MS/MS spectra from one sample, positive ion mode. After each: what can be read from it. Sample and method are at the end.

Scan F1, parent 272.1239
strong (>30%): 88.039 [C3H6NO2+] 110.071 [C5H8N3+] 116.071 [C5H10NO2+] 140.034 [C6H6NO3+] 168.029 [C7H6NO4+] 186.040 [C7H8NO5+] 204.050 204.087 [C8H14NO5+]
medium (5-30%): 85.028 [C4H5O2+] 114.055 [C5H8NO2+] 126.055 [C6H8NO2+] 144.066 [C6H10NO3+] 156.077 [C6H10N3O2+] 158.081 [C7H12NO3+]
Result: Ion formula probably C11H18N3O5+. tR 32 s.

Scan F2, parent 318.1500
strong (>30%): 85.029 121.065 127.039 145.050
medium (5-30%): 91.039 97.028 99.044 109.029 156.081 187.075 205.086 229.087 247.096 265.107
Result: Fragments with one fitting formula: 156.081 C11H10N+, 127.039 C6H7O3+, 121.065 C8H9O+, 109.029 C6H5O2+, 99.044 C5H7O2+, 97.028 C5H5O2+, 91.039 C3H7O3+, 85.029 C4H5O2+. tR 69 s.

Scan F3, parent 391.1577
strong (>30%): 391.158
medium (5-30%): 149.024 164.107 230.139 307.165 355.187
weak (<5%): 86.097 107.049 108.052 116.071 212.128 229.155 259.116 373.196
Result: Composition C15H28NaO10+; not identified further. Another ion of the same compound would help confirm this. tR 91 s.

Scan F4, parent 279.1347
strong (>30%): 130.050 [C5H8NO3+] 133.065 [C9H9O+] 149.074
medium (5-30%): 78.037 84.045 [C4H6NO+] 102.037 105.070 [C8H9+] 131.064 132.048 147.076 [C5H11N2O3+] 149.023 [C8H5O3+] 261.127
Result: Ion formula probably C14H19N2O4+. This scan alone may not settle the call. tR 92 s.

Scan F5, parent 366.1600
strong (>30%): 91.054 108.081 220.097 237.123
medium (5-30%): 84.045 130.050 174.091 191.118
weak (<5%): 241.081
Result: Fragments with one fitting formula: 130.050 C5H8NO3+, 108.081 C7H10N+, 91.054 C7H7+, 84.045 C4H6NO+. Often a marker: 91.054 (benzyl or tropylium); isomers are possible. tR 97 s.

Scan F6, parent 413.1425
strong (>30%): 136.062 [C5H6N5+ protonated adenine] 162.041 [C6H4N5O+] 281.099 [C10H13N6O4+]
medium (5-30%): 120.066 [C4H10NO3+]
Result: Likely N6-Threonylcarbamoyladenosine, CC(O)C(NC(=O)Nc1ncnc2c1ncn2C1OC(CO)C(O)C1O)C(=O)O (C15H20N6O8, [M+H]+). Class: Purine nucleosides. tR 101 s.
Structure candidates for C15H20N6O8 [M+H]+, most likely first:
  76% N6-Threonylcarbamoyladenosine, CC(O)C(NC(=O)Nc1ncnc2c1ncn2C1OC(CO)C(O)C1O)C(=O)O
  24% none of these

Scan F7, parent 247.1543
strong (>30%): 91.054 [C7H7+] 105.070 [C8H9+] 119.086 [C9H11+] 133.101 [C10H13+] 147.117 [C11H15+] 175.112 [C12H15O+] 211.133 [C12H19O3+]
medium (5-30%): 79.054 [C6H7+] 81.070 [C6H9+] 93.070 [C7H9+] 131.085 [C10H11+] 157.101 [C12H13+] 165.128 [C11H17O+] 193.123 [C12H17O2+]
Result: [M+H]+ of C12H22O5; a weak lead is 5-hydroxydodecanedioic acid, O=C(O)CCCCCCC(O)CCCC(=O)O or something close to it. tR 115 s.
Structure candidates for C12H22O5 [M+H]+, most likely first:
  30% 6-hydroxydodecanedioic acid, O=C(O)CCCCCC(O)CCCCC(=O)O
  15% 5-hydroxydodecanedioic acid, O=C(O)CCCCCCC(O)CCCC(=O)O
  9% 3-hydroxydodecanedioic acid, O=C(O)CCCCCCCCC(O)CC(=O)O
  46% none of these

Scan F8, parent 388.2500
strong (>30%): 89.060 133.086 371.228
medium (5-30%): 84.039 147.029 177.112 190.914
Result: Fragments with one fitting formula: 133.086 C6H13O3+, 89.060 C4H9O2+. Often a marker: 133.086 (polyethylene glycol unit), 89.060 (polyethylene glycol unit); isomers are possible. tR 118 s.

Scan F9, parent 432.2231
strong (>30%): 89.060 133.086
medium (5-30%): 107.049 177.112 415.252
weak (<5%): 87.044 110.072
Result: Formula candidates: C20H34NO9+, score 0.77. Top candidate: [M+NH4]+ of C20H30O9. Under C20H34NO9+: main product ions: 177.112 C8H17O4+, 133.086 C6H13O3+, 107.049 C7H7O+, 89.060 C4H9O2+. tR 125 s.

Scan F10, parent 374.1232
strong (>30%): 107.049 124.039 149.024 268.082
medium (5-30%): 106.029 177.054 195.066 250.070 374.124
Result: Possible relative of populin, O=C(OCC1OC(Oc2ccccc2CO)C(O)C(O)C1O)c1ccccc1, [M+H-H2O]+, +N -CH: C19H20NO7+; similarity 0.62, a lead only. Formula candidates: C19H20NO7+, score 0.84. Under C19H20NO7+: fragments: 268.082 C12H14NO6+, 250.070 C12H12NO5+, 195.066 C10H11O4+, 177.054 C10H9O3+, 149.024 C8H5O3+, 107.049 C7H7O+. tR 146 s.

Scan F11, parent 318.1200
strong (>30%): 163.050 [C8H7N2O2+] 181.061 [C8H9N2O3+] 188.082 [C10H10N3O+] 206.093 [C10H12N3O2+]
medium (5-30%): 107.061 [C6H7N2+] 109.040 [C5H5N2O+] 134.071 [C7H8N3+] 145.076 [C9H9N2+] 160.087 [C9H10N3+] 250.083 [C11H12N3O4+]
weak (<5%): 94.065 135.055
Result: Likely formula C14H15N5O4 ([M+H]+, ion C14H16N5O4+). tR 165 s.

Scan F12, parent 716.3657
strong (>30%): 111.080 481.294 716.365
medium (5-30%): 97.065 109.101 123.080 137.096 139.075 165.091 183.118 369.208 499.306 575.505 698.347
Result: Formula candidates: C38H54NO12+, score 0.36. Fragments with one fitting formula: 137.096 C9H13O+, 111.080 C7H11O+, 109.101 C8H13+, 97.065 C6H9O+. tR 190 s.

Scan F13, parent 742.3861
strong (>30%): 85.029 [C4H5O2+] 127.039 [C6H7O3+] 279.232 [C18H31O2+]
medium (5-30%): 81.070 [C6H9+] 87.008 [C3H3O3+] 95.086 [C7H11+] 97.028 [C5H5O2+] 105.018 [C3H5O4+] 109.028 [C6H5O2+] 113.096 [C7H13O+] 133.101 [C10H13+] 145.050 [C6H9O4+] 261.221 [C18H29O+] 297.242 [C18H33O3+]
Result: Likely formula C33H56O17 ([M+NH4]+, ion C33H60NO17+). tR 232 s.

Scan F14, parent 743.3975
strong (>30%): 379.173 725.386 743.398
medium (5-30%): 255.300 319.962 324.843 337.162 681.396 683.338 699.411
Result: Formula candidates: C39H60NaO12+, score 0.76. Top candidate: [M+Na]+ of C39H60O12. Under C39H60NaO12+: peaks explained: 725.386 C39H58NaO11+, 699.411 C38H60NaO10+, 683.338 C36H52NaO11+, 681.396 C38H58NaO9+, 379.173 C18H28NaO7+, 337.162 C16H26NaO6+. Precursor loses H2O to 725.386. tR 252 s.

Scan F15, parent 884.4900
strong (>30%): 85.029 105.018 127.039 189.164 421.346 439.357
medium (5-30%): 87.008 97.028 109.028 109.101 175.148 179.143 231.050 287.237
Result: Fragments with one fitting formula: 127.039 C6H7O3+, 109.101 C8H13+, 109.028 C6H5O2+, 105.018 C3H5O4+, 97.028 C5H5O2+, 87.008 C3H3O3+, 85.029 C4H5O2+. tR 267 s.

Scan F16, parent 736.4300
strong (>30%): 109.101 [C8H13+] 131.086 [C10H11+] 173.133 [C13H17+]
medium (5-30%): 93.070 [C7H9+] 95.086 [C7H11+] 107.086 [C8H11+] 119.085 [C9H11+] 127.039 [C6H7O3+] 139.076 [C8H11O2+] 147.117 [C11H15+] 153.091 [C9H13O2+] 187.148 [C14H19+] 203.180 [C15H23+] 435.326 [C30H43O2+]
Result: Likely formula C39H58O12 ([M+NH4]+, ion C39H62NO12+). This scan alone may not settle the call. tR 278 s.

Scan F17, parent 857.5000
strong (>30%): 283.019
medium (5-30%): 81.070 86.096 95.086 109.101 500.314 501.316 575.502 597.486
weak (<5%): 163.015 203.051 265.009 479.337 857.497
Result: Fragments with one fitting formula: 109.101 C8H13+, 95.086 C7H11+, 86.096 C5H12N+, 81.070 C6H9+. Often a marker: 86.096 (leucine or isoleucine immonium); isomers are possible. tR 316 s.

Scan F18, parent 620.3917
strong (>30%): 109.101 [C8H13+] 491.373 [C30H51O5+]
medium (5-30%): 81.070 [C6H9+] 95.086 [C7H11+] 173.118 [C9H17O3+]
weak (<5%): 137.096
Result: Ion formula probably C31H59NO9P+. tR 339 s.
Structure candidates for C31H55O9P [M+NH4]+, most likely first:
  13% CCCCCC=CCC=CCCCCCCCC(=O)OCC(COP(=O)(O)OC)OC(=O)CCCCCCCC=O (in silico)
  3% CCCCCC=CCC=CCCCCCCCC(=O)OC(COC(=O)CCCCCCCC=O)COP(=O)(O)OC (in silico)
  84% none of these

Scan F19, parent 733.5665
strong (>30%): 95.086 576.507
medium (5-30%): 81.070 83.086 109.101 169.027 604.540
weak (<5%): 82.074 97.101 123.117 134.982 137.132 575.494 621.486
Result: Fragments with one fitting formula: 109.101 C8H13+, 95.086 C7H11+, 83.086 C6H11+, 81.070 C6H9+. tR 390 s.

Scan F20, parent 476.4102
strong (>30%): 167.070 [C9H11O3+] 431.352 [C28H47O3+]
medium (5-30%): 95.086 [C7H11+] 151.075 [C9H11O2+] 165.055 [C9H9O3+] 165.091 [C10H13O2+] 177.091 [C11H13O2+] 189.091 [C12H13O2+] 193.086 [C11H13O3+] 203.106 [C13H15O2+] 207.102 [C12H15O3+] 217.123 [C14H17O2+] 413.342 [C28H45O2+]
weak (<5%): 85.101
Result: Ion formula probably C30H54NO3+. This spectrum alone may not be enough to confirm it. tR 393 s.

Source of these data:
Organism: Cucumis melo
Acquired on: Q Exactive
Study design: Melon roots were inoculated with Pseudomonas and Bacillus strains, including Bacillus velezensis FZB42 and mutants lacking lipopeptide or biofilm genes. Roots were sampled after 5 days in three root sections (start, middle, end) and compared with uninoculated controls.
Material: root, start section
Time: 5 days
Treatment: Pseudomonas 1606 plus Bacillus FZB42
Project: bacterized roots
